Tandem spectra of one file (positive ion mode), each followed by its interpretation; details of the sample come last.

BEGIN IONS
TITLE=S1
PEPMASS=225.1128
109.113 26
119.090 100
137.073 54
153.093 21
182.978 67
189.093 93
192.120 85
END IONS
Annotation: Mass differences fit 2 H2O to 189.093. Formula candidates: C9H21O4S+ 0.09. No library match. Elutes at 1.2 min.

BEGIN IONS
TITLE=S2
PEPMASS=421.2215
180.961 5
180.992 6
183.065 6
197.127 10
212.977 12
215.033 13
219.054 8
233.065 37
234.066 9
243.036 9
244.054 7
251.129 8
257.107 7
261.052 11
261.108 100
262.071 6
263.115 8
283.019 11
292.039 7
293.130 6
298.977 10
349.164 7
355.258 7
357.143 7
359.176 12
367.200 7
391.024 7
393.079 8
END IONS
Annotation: Formula candidates: C24H29N4O3+ 0.10. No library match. Elutes at 1.4 min.

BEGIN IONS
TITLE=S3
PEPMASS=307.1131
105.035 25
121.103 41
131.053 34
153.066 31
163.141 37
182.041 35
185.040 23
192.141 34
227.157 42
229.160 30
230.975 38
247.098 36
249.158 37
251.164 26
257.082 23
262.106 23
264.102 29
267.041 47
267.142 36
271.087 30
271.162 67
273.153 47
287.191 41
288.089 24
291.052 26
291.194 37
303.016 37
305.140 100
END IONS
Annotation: Mass differences fit SO3 to 227.157. Fragments with one fitting formula: 121.103 C9H13+. Formula: undetermined. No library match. Elutes at 3.0 min.

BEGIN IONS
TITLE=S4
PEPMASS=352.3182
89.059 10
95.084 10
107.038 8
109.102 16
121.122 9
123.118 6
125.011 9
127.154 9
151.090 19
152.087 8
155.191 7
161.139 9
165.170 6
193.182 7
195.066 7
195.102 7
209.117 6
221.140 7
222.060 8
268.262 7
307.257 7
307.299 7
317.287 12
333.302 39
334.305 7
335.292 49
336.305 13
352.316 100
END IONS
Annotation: Mass differences fit NH3 to 335.292, CH3NO to 307.299. Fragments with one fitting formula: 123.118 C9H15+, 109.102 C8H13+, 89.059 C4H9O2+. Possible markers: 89.059 (polyethylene glycol unit). Formula: undetermined. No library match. Elutes at 7.0 min.

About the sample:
Sample origin: Homo sapiens
MS platform: maXis
Study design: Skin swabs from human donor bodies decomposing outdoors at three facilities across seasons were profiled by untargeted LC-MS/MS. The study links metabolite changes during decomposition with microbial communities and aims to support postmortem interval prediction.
Clinical group: deceased
Treatment: decomposition of donor body outdoors
Method: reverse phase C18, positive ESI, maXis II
Extract: 80% methanol
Material: skin swab
Dataset: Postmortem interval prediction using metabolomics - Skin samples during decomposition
